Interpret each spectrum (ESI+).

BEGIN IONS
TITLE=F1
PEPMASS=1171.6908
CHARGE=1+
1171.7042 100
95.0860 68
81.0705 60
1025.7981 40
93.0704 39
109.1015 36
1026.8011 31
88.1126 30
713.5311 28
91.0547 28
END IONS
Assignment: Fragments with one fitting formula: 109.1015 C8H13+, 95.0860 C7H11+, 93.0704 C7H9+, 91.0547 C7H7+, 88.1126 C5H14N+, 81.0705 C6H9+. tR 11.4 min.

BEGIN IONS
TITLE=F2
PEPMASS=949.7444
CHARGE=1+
81.0705 100 C6H9+
949.7444 99 C58H102NaO8+ precursor
95.0860 81 C7H11+
67.0549 69 C5H7+
651.4731 48
599.5037 48
93.0704 42 C7H9+
109.1015 40 C8H13+
652.4783 39
79.0548 35 C6H7+
END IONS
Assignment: Ion formula probably C58H102NaO8+. Another ion of the same compound would help confirm this. tR 11.5 min.

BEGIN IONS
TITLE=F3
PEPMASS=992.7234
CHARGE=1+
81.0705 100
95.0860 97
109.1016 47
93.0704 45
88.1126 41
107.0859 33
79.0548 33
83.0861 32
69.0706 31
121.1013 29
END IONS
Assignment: Fragments with one fitting formula: 121.1013 C9H13+, 109.1016 C8H13+, 107.0859 C8H11+, 95.0860 C7H11+, 93.0704 C7H9+, 88.1126 C5H14N+, 83.0861 C6H11+, 81.0705 C6H9+, 79.0548 C6H7+, 69.0706 C5H9+. tR 11.3 min.

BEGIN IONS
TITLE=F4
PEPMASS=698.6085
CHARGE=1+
367.3354 100 C27H43+
385.3459 53 C27H45O+
159.1167 50 C12H15+
95.0860 32 C7H11+
81.0705 29 C6H9+
279.2316 28 C18H31O2+
105.0702 24 C8H9+
133.1013 24 C10H13+
145.1011 20 C11H13+
368.3389 18
END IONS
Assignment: Ion C45H80NO4+, likely [M+NH4]+ of C45H76O4; structure open. Likely class: Steroids and steroid derivatives. tR 11.3 min.

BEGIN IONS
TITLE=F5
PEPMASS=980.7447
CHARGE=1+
88.1127 100 C5H14N+
81.0705 81 C6H9+
95.0861 80 C7H11+
629.4915 47 C41H66NaO3+
109.1016 42 C8H13+
93.0704 32 C7H9+
707.4786 32
69.0706 32 C5H9+
83.0862 30 C6H11+
79.0549 27 C6H7+
END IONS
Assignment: Ion formula probably C58H103NNaO9+. Another ion of the same compound would help confirm this. tR 11.4 min.

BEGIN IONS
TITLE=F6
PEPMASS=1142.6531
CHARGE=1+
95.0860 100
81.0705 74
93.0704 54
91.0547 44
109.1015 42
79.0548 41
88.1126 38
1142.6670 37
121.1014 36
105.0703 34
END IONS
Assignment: Fragments with one fitting formula: 121.1014 C9H13+, 109.1015 C8H13+, 105.0703 C8H9+, 95.0860 C7H11+, 93.0704 C7H9+, 91.0547 C7H7+, 88.1126 C5H14N+, 81.0705 C6H9+, 79.0548 C6H7+. tR 11.3 min.

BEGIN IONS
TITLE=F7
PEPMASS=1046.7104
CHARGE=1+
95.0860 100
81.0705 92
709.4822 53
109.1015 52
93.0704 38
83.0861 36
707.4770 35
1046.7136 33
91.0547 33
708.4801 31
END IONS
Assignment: Fragments with one fitting formula: 109.1015 C8H13+, 95.0860 C7H11+, 93.0704 C7H9+, 91.0547 C7H7+, 83.0861 C6H11+, 81.0705 C6H9+. tR 11.4 min.

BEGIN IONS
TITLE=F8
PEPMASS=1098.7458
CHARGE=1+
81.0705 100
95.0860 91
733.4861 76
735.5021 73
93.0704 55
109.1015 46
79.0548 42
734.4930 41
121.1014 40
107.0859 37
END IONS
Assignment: Fragments with one fitting formula: 121.1014 C9H13+, 109.1015 C8H13+, 107.0859 C8H11+, 95.0860 C7H11+, 93.0704 C7H9+, 81.0705 C6H9+, 79.0548 C6H7+. tR 11.4 min.

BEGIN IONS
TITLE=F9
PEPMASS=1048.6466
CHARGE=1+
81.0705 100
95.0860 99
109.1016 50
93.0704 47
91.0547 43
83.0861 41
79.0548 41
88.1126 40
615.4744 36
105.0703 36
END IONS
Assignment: Fragments with one fitting formula: 109.1016 C8H13+, 105.0703 C8H9+, 95.0860 C7H11+, 93.0704 C7H9+, 91.0547 C7H7+, 88.1126 C5H14N+, 83.0861 C6H11+, 81.0705 C6H9+, 79.0548 C6H7+. tR 11.4 min.

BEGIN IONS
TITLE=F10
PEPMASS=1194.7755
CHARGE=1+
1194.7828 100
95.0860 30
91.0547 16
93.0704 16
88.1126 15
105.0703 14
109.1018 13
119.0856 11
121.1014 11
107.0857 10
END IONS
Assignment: Fragments with one fitting formula: 121.1014 C9H13+, 119.0856 C9H11+, 109.1018 C8H13+, 107.0857 C8H11+, 105.0703 C8H9+, 95.0860 C7H11+, 93.0704 C7H9+, 91.0547 C7H7+, 88.1126 C5H14N+. tR 11.5 min.

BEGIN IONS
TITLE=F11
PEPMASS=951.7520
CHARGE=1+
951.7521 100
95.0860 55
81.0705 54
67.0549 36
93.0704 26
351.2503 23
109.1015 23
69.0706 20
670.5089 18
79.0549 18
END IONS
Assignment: Fragments with one fitting formula: 109.1015 C8H13+, 95.0860 C7H11+, 93.0704 C7H9+, 81.0705 C6H9+, 79.0549 C6H7+, 69.0706 C5H9+, 67.0549 C5H7+. tR 11.5 min.

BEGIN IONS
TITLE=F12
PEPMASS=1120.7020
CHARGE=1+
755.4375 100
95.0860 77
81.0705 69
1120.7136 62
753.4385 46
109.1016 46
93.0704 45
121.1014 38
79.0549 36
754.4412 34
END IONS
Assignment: Fragments with one fitting formula: 121.1014 C9H13+, 109.1016 C8H13+, 95.0860 C7H11+, 93.0704 C7H9+, 81.0705 C6H9+, 79.0549 C6H7+. tR 11.4 min.

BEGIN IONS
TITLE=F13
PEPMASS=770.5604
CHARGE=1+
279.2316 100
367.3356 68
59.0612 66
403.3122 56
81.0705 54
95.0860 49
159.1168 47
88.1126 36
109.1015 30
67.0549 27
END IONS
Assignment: Fragments with one fitting formula: 159.1168 C12H15+, 109.1015 C8H13+, 95.0860 C7H11+, 88.1126 C5H14N+, 81.0705 C6H9+, 67.0549 C5H7+, 59.0612 C2H7N2+. tR 11.3 min.

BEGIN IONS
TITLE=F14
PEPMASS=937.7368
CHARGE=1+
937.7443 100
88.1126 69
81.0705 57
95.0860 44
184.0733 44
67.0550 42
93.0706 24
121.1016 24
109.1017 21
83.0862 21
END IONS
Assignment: Fragments with one fitting formula: 121.1016 C9H13+, 109.1017 C8H13+, 95.0860 C7H11+, 93.0706 C7H9+, 88.1126 C5H14N+, 83.0862 C6H11+, 81.0705 C6H9+, 67.0550 C5H7+. tR 11.5 min.

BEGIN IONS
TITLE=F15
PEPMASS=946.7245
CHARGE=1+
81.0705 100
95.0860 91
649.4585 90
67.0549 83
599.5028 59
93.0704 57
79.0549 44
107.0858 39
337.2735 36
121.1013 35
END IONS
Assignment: Fragments with one fitting formula: 121.1013 C9H13+, 107.0858 C8H11+, 95.0860 C7H11+, 93.0704 C7H9+, 81.0705 C6H9+, 79.0549 C6H7+, 67.0549 C5H7+. tR 11.4 min.

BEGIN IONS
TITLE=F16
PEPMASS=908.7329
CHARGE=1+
81.0705 100 C6H9+
95.0860 92 C7H11+
93.0704 80 C7H9+
613.4828 70 C39H65O5+
67.0549 70 C5H7+
79.0549 60 C6H7+
597.4874 49 C39H65O4+
107.0860 41 C8H11+
109.1016 40 C8H13+
91.0547 36 C7H7+
END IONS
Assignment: Ion formula probably C57H98NO7+. tR 11.3 min.

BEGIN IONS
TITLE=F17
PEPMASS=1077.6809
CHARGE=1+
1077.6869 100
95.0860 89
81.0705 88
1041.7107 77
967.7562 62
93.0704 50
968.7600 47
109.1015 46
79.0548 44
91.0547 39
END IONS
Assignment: Precursor loses HCl to 1041.7107. Fragments with one fitting formula: 109.1015 C8H13+, 95.0860 C7H11+, 93.0704 C7H9+, 91.0547 C7H7+, 81.0705 C6H9+, 79.0548 C6H7+. tR 11.5 min.

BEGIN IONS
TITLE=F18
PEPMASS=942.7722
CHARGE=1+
81.0705 100 C6H9+
95.0860 95 C7H11+
67.0549 82 C5H7+
93.0704 59 C7H9+
109.1015 51 C8H13+
599.5031 45 C39H67O4+
79.0549 43 C6H7+
69.0706 41 C5H9+
107.0859 39 C8H11+
121.1014 36 C9H13+
END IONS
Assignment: Ion formula probably C58H104NO8+. tR 11.4 min.

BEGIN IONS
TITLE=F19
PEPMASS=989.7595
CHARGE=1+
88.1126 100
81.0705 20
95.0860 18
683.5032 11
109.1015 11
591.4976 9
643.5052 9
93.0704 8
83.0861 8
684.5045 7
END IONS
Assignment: Fragments with one fitting formula: 109.1015 C8H13+, 95.0860 C7H11+, 93.0704 C7H9+, 88.1126 C5H14N+, 83.0861 C6H11+, 81.0705 C6H9+. tR 11.5 min.

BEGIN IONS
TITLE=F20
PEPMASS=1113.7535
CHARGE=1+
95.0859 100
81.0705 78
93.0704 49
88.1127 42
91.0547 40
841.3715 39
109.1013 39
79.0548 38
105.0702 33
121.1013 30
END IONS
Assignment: Fragments with one fitting formula: 121.1013 C9H13+, 109.1013 C8H13+, 105.0702 C8H9+, 95.0859 C7H11+, 93.0704 C7H9+, 91.0547 C7H7+, 88.1127 C5H14N+, 81.0705 C6H9+, 79.0548 C6H7+. tR 11.5 min.

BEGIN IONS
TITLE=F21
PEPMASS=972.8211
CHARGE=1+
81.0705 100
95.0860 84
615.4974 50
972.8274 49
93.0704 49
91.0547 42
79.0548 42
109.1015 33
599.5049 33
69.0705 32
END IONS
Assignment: Fragments with one fitting formula: 109.1015 C8H13+, 95.0860 C7H11+, 93.0704 C7H9+, 91.0547 C7H7+, 81.0705 C6H9+, 79.0548 C6H7+, 69.0705 C5H9+. tR 11.4 min.

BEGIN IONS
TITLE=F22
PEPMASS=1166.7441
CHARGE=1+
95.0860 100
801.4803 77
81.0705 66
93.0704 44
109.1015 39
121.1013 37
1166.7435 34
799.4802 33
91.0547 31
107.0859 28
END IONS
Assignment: Fragments with one fitting formula: 121.1013 C9H13+, 109.1015 C8H13+, 107.0859 C8H11+, 95.0860 C7H11+, 93.0704 C7H9+, 91.0547 C7H7+, 81.0705 C6H9+. tR 11.4 min.

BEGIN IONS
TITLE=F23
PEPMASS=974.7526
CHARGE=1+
81.0705 100 C6H9+
95.0860 90 C7H11+
74.0971 80 C4H12N+
88.1127 54 C5H14N+
93.0704 54 C7H9+
109.1015 47 C8H13+
79.0549 39 C6H7+
105.0701 35 C8H9+
91.0548 33 C7H7+
119.0859 30 C9H11+
END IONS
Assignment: Ion C54H104NO13+, likely [M+H]+ of C54H103NO13; structure open. A better scan would help confirm this. tR 11.4 min.

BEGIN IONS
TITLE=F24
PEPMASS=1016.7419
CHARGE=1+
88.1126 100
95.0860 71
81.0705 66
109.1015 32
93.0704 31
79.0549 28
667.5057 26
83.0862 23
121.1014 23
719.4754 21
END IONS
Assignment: Fragments with one fitting formula: 121.1014 C9H13+, 109.1015 C8H13+, 95.0860 C7H11+, 93.0704 C7H9+, 88.1126 C5H14N+, 83.0862 C6H11+, 81.0705 C6H9+, 79.0549 C6H7+. tR 11.4 min.

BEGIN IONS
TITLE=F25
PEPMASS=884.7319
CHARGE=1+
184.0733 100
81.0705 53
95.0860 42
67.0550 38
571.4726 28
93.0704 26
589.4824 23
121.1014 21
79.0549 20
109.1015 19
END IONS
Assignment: Fragments with one fitting formula: 121.1014 C9H13+, 109.1015 C8H13+, 95.0860 C7H11+, 93.0704 C7H9+, 81.0705 C6H9+, 79.0549 C6H7+, 67.0550 C5H7+. tR 11.5 min.

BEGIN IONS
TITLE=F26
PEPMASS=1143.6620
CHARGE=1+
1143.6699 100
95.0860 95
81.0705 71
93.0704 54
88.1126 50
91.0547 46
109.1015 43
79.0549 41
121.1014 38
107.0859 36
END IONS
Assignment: Fragments with one fitting formula: 121.1014 C9H13+, 109.1015 C8H13+, 107.0859 C8H11+, 95.0860 C7H11+, 93.0704 C7H9+, 91.0547 C7H7+, 88.1126 C5H14N+, 81.0705 C6H9+, 79.0549 C6H7+. tR 11.3 min.

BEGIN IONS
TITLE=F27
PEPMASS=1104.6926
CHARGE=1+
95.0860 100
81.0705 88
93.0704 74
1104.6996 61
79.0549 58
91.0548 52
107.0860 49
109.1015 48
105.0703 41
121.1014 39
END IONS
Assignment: Fragments with one fitting formula: 121.1014 C9H13+, 109.1015 C8H13+, 107.0860 C8H11+, 105.0703 C8H9+, 95.0860 C7H11+, 93.0704 C7H9+, 91.0548 C7H7+, 81.0705 C6H9+, 79.0549 C6H7+. tR 11.4 min.

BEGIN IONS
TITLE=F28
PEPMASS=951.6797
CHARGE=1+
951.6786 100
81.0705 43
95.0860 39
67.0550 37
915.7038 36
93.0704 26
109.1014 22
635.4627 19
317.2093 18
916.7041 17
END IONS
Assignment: Precursor loses HCl to 915.7038. Fragments with one fitting formula: 109.1014 C8H13+, 95.0860 C7H11+, 93.0704 C7H9+, 81.0705 C6H9+, 67.0550 C5H7+. tR 11.4 min.

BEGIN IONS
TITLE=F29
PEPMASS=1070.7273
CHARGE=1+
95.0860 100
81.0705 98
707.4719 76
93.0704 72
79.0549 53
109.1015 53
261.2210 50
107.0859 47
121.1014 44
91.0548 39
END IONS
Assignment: Fragments with one fitting formula: 121.1014 C9H13+, 109.1015 C8H13+, 107.0859 C8H11+, 95.0860 C7H11+, 93.0704 C7H9+, 91.0548 C7H7+, 81.0705 C6H9+, 79.0549 C6H7+. tR 11.3 min.

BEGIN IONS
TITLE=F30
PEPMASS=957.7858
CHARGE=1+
95.0861 100 C7H11+
81.0704 96 C6H9+
67.0549 60 C5H7+
853.7222 50
93.0705 50 C7H9+
109.1016 43 C8H13+
79.0549 40 C6H7+
854.7313 39 C54H96NO6+
69.0705 37 C5H9+
83.0862 34 C6H11+
END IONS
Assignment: Ion formula probably C58H105N2O8+. Another ion of the same compound would help confirm this. tR 11.3 min.

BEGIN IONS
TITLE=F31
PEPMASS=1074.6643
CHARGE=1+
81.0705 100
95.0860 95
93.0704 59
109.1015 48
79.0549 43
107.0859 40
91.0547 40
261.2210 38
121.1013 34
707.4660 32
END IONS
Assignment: Fragments with one fitting formula: 121.1013 C9H13+, 109.1015 C8H13+, 107.0859 C8H11+, 95.0860 C7H11+, 93.0704 C7H9+, 91.0547 C7H7+, 81.0705 C6H9+, 79.0549 C6H7+. tR 11.4 min.

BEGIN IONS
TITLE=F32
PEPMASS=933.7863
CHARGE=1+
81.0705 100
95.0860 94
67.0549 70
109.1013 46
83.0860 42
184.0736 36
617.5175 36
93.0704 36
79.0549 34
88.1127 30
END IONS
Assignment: Fragments with one fitting formula: 109.1013 C8H13+, 95.0860 C7H11+, 93.0704 C7H9+, 88.1127 C5H14N+, 83.0860 C6H11+, 81.0705 C6H9+, 79.0549 C6H7+, 67.0549 C5H7+. tR 11.4 min.

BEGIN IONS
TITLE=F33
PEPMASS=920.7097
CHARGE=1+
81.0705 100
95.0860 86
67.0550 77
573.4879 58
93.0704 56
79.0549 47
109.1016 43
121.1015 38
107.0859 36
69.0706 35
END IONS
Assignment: Fragments with one fitting formula: 121.1015 C9H13+, 109.1016 C8H13+, 107.0859 C8H11+, 95.0860 C7H11+, 93.0704 C7H9+, 81.0705 C6H9+, 79.0549 C6H7+, 69.0706 C5H9+, 67.0550 C5H7+. tR 11.4 min.

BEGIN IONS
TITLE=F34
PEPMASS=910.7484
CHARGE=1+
81.0705 100 C6H9+
95.0860 76 C7H11+
67.0550 69 C5H7+
597.4876 66 C39H65O4+
615.4977 60 C39H67O5+
93.0704 57 C7H9+
613.4828 56 C39H65O5+
79.0549 43 C6H7+
107.0859 39 C8H11+
121.1014 36 C9H13+
END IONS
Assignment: Ion C57H100NO7+, likely [M+NH4]+ of C57H96O7; structure open. Likely class: Glycerolipids. tR 11.5 min.

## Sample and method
Species: Homo sapiens
Preparation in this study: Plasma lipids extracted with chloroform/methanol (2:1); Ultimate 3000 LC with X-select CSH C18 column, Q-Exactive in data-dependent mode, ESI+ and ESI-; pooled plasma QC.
Material: plasma
Extract: chloroform/methanol (2:1)
Study: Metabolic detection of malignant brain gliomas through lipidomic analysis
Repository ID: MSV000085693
